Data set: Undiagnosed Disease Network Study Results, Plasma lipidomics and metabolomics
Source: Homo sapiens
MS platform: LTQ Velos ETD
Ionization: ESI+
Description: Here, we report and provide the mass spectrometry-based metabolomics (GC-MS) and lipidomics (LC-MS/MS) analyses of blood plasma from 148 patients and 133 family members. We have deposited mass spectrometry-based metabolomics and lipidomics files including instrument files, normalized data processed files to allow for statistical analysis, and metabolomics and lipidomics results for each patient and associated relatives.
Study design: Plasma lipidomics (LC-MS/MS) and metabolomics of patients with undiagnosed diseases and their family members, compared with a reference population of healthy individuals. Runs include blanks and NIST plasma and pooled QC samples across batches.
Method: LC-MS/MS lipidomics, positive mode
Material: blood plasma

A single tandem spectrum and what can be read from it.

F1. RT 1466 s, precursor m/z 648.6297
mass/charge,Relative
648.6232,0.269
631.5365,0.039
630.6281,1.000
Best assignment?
Best ion formula, uncertain: C42H82NO3+.
